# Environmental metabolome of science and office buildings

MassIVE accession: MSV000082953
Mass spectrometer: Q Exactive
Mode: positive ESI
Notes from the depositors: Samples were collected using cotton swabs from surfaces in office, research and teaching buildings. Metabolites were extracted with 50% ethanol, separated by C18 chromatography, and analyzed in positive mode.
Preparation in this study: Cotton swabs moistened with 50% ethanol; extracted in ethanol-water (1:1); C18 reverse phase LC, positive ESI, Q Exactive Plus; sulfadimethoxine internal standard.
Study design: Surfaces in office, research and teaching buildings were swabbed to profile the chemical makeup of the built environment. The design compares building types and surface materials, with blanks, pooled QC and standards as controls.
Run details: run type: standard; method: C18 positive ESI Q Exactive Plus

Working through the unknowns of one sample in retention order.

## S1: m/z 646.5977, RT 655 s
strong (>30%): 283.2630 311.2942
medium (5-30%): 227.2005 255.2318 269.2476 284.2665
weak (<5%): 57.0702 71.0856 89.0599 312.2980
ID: Formula candidates: C38H80NO6+ (score 0.86, explains 86%). If right, neutral C38H76O6, [M+NH4]+. If C38H80NO6+: main product ions: 311.2942 C20H39O2+, 283.2630 C18H35O2+, 269.2476 C17H33O2+, 255.2318 C16H31O2+, 227.2005 C14H27O2+, 57.0702 C4H9+.

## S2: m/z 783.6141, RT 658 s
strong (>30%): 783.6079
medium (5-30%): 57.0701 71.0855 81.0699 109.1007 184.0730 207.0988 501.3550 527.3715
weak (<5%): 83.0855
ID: By mass alone: 109.1007 C8H13+, 83.0855 C6H11+, 81.0699 C6H9+, 71.0855 C5H11+, 57.0701 C4H9+.

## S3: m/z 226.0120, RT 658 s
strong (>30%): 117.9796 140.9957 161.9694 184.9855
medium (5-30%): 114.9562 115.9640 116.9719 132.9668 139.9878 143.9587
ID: Reads as inorganic or metal-containing ion.

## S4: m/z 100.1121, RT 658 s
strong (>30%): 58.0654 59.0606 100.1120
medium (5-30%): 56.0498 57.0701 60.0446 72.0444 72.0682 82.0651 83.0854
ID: Ion C6H14N+, likely [M+H]+ of C6H13N; structure open.

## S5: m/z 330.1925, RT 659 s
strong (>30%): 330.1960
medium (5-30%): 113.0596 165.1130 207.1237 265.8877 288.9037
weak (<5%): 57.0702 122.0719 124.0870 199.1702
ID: By mass alone: 165.1130 C8H13N4+, 124.0870 C6H10N3+, 113.0596 C6H9O2+, 57.0702 C4H9+.

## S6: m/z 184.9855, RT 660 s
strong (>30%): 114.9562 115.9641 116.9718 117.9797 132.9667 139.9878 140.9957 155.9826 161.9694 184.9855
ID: Reads as inorganic or metal-containing ion.

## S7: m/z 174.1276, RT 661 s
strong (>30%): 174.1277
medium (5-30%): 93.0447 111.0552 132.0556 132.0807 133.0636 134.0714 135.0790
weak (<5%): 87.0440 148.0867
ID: Ion formula probably C12H16N+. This spectrum alone may not be enough to confirm it.

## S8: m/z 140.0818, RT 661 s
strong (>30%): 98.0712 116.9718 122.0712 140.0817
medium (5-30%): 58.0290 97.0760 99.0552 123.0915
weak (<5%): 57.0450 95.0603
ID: Ion C6H10N3O+, likely [M+H]+ of C6H9N3O; structure open.
Peak formulas, by exact mass: 140.0817 C6H10N3O+ precursor; 122.0712 C6H8N3+ (loss of H2O); 99.0552 C4H7N2O+ (loss of C2H3N); 98.0712 C4H8N3+ (loss of C2H2O); 97.0760 C5H9N2+ (loss of HNCO); 95.0603 C5H7N2+ (loss of CH3NO); 58.0290 C2H4NO+ (loss of C4H6N2); 57.0450 C2H5N2+ (loss of C4H5NO)

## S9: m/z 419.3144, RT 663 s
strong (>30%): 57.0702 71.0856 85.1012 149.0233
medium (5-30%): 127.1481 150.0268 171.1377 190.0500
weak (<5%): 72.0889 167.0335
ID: Ion C26H43O4+, likely [M+H]+ of C26H42O4; structure open. Class: Benzene and substituted derivatives.
Ranked candidates for C26H42O4 [M+H]+: 30% Diisononyl phthalate, CC(C)CCCCCCOC(=O)c1ccccc1C(=O)OCCCCCCC(C)C; 5% Bis(3,5,5-trimethylhexyl) phthalate, CC(CCOC(=O)c1ccccc1C(=O)OCCC(C)CC(C)(C)C)CC(C)(C)C; 3% bis(2,4-dimethylheptyl) benzene-1,2-dicarboxylate, CCCC(C)CC(C)COC(=O)c1ccccc1C(=O)OCC(C)CC(C)CCC; 62% something else
Peak formulas, by exact mass: 171.1377 C10H19O2+; 149.0233 C8H5O3+; 127.1481 C9H19+; 85.1012 C6H13+; 71.0856 C5H11+; 57.0702 C4H9+

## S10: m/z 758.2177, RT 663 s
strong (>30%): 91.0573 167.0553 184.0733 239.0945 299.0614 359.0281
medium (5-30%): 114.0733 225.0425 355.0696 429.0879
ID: Reads as siloxane background ion.

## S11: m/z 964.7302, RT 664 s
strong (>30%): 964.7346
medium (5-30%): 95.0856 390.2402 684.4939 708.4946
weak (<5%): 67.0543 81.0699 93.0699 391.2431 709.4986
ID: By mass alone: 95.0856 C7H11+, 93.0699 C7H9+, 81.0699 C6H9+, 67.0543 C5H7+.

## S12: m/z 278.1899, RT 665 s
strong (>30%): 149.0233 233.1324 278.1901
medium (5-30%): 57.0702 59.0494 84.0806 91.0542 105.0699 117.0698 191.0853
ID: The ion is C20H24N+. Class: Dibenzocycloheptenes.
Peak formulas, by exact mass: 278.1901 C20H24N+ precursor; 233.1324 C18H17+ (loss of C2H7N); 191.0853 C15H11+ (loss of C5H13N); 117.0698 C9H9+ (loss of C11H15N); 105.0699 C8H9+ (loss of C12H15N); 91.0542 C7H7+ (loss of C13H17N); 84.0806 C5H10N+ (loss of C15H14); 57.0702 C4H9+

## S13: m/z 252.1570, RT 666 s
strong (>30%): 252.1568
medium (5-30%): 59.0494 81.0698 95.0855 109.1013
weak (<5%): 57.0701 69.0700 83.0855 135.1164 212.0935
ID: By mass alone: 135.1164 C10H15+, 109.1013 C8H13+, 95.0855 C7H11+, 83.0855 C6H11+, 81.0698 C6H9+, 69.0700 C5H9+, 59.0494 C3H7O+, 57.0701 C4H9+.

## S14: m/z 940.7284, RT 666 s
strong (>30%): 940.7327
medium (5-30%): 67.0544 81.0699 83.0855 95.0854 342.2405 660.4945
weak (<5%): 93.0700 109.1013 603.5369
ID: By mass alone: 109.1013 C8H13+, 95.0854 C7H11+, 93.0700 C7H9+, 83.0855 C6H11+, 81.0699 C6H9+, 67.0544 C5H7+.

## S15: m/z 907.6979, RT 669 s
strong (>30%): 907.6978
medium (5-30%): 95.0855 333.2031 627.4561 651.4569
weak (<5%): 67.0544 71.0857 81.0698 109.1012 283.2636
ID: By mass alone: 109.1012 C8H13+, 95.0855 C7H11+, 81.0698 C6H9+, 71.0857 C5H11+, 67.0544 C5H7+.

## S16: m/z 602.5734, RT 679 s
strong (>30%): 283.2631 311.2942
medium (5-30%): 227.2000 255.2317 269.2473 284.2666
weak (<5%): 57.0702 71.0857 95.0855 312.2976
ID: Ion formula probably C36H76NO5+.
Ranked candidates for C36H72O5 [M+NH4]+: 14% 2-[2-(2-tetradecoxyethoxy)ethoxy]ethyl hexadecanoate, CCCCCCCCCCCCCCCC(=O)OCCOCCOCCOCCCCCCCCCCCCCC; 86% something else
Peak formulas, by exact mass: 311.2942 C20H39O2+; 283.2631 C18H35O2+; 269.2473 C17H33O2+; 255.2317 C16H31O2+; 227.2000 C14H27O2+; 71.0857 C5H11+; 57.0702 C4H9+

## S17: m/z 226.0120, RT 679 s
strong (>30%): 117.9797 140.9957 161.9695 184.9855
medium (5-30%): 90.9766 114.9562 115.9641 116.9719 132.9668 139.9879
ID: Reads as inorganic or metal-containing ion.

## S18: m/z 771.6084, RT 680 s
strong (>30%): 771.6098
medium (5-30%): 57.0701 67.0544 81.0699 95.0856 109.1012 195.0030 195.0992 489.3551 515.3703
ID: Ion formula probably C46H84NaO7+.
Peak formulas, by exact mass: 771.6098 C46H84NaO7+ precursor; 515.3703 C30H52NaO5+; 489.3551 C28H50NaO5+; 195.0992 C9H16NaO3+; 109.1012 C8H13+; 95.0856 C7H11+; 81.0699 C6H9+; 67.0544 C5H7+; 57.0701 C4H9+

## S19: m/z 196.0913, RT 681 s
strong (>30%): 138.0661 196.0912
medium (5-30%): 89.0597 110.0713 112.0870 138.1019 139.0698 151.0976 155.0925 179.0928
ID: By mass alone: 112.0870 C5H10N3+, 110.0713 C5H8N3+.

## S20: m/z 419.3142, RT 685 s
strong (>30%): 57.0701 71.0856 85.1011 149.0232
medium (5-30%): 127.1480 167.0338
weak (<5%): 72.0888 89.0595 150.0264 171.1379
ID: Ion C26H43O4+, likely [M+H]+ of C26H42O4; structure open.
Ranked candidates for C26H42O4 [M+H]+: 30% Diisononyl phthalate, CC(C)CCCCCCOC(=O)c1ccccc1C(=O)OCCCCCCC(C)C; 5% Bis(3,5,5-trimethylhexyl) phthalate, CC(CCOC(=O)c1ccccc1C(=O)OCCC(C)CC(C)(C)C)CC(C)(C)C; 3% bis(2,4-dimethylheptyl) benzene-1,2-dicarboxylate, CCCC(C)CC(C)COC(=O)c1ccccc1C(=O)OCC(C)CC(C)CCC; 62% something else
Peak formulas, by exact mass: 167.0338 C8H7O4+; 149.0232 C8H5O3+; 127.1480 C9H19+; 85.1011 C6H13+; 71.0856 C5H11+; 57.0701 C4H9+

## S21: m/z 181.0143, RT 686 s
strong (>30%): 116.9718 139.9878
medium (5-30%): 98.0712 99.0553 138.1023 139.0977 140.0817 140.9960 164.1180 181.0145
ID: Probably not a sample metabolite as such: nickel adduct ion, NiC6H9N3+.

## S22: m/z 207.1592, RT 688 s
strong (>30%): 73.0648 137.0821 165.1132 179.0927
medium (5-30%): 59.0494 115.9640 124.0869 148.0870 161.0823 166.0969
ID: Ion formula probably C10H23O4+. This spectrum alone may not be enough to confirm it.

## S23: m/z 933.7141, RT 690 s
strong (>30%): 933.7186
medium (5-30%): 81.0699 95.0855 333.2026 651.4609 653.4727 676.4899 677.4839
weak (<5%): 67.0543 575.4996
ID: By mass alone: 95.0855 C7H11+, 81.0699 C6H9+, 67.0543 C5H7+.

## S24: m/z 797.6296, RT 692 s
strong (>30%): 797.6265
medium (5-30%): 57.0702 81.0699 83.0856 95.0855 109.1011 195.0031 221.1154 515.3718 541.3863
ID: By mass alone: 109.1011 C8H13+, 95.0855 C7H11+, 83.0856 C6H11+, 81.0699 C6H9+, 57.0702 C4H9+.

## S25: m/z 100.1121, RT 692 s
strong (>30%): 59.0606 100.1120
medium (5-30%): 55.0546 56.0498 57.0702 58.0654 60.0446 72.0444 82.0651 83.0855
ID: Ion C6H14N+, likely [M+H]+ of C6H13N; structure open. Much of the strong signal is not assigned to this ion.

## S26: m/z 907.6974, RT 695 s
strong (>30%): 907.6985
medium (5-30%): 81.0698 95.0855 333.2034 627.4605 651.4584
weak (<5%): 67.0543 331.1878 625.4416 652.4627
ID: By mass alone: 95.0855 C7H11+, 81.0698 C6H9+, 67.0543 C5H7+.

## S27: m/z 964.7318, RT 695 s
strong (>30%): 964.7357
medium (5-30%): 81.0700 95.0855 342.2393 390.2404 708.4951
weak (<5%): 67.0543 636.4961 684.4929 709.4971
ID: By mass alone: 95.0855 C7H11+, 81.0700 C6H9+, 67.0543 C5H7+.

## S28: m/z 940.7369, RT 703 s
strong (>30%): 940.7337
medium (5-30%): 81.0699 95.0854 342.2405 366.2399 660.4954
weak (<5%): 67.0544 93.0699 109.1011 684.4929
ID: By mass alone: 109.1011 C8H13+, 95.0854 C7H11+, 93.0699 C7H9+, 81.0699 C6H9+, 67.0544 C5H7+.

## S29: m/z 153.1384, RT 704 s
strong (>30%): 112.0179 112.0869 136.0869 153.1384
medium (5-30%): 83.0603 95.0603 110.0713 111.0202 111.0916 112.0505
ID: The ion is C9H17N2+. This ion alone may not settle the call. Much of the strong signal is not assigned to this ion.

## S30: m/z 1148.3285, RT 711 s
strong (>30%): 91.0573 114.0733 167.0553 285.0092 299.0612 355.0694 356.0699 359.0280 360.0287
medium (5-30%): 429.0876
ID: Reads as siloxane background ion.

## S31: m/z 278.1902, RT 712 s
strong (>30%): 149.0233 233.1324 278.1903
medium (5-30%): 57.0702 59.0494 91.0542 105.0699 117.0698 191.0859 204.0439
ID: The ion is C20H24N+. Class: Dibenzocycloheptenes.
Peak formulas, by exact mass: 278.1903 C20H24N+ precursor; 233.1324 C18H17+ (loss of C2H7N); 191.0859 C15H11+ (loss of C5H13N); 117.0698 C9H9+ (loss of C11H15N); 105.0699 C8H9+ (loss of C12H15N); 91.0542 C7H7+ (loss of C13H17N); 57.0702 C4H9+

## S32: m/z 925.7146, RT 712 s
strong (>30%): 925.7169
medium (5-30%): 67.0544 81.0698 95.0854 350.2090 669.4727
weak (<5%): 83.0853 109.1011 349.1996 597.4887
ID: By mass alone: 109.1011 C8H13+, 95.0854 C7H11+, 83.0853 C6H11+, 81.0698 C6H9+, 67.0544 C5H7+.

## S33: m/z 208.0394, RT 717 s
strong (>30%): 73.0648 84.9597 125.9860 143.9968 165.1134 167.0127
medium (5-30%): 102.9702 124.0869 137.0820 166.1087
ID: By mass alone: 73.0648 C4H9O+.

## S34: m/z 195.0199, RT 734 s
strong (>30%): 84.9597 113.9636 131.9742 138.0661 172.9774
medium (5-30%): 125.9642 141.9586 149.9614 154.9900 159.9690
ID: Reads as inorganic or metal-containing ion. This scan alone may not settle the call.
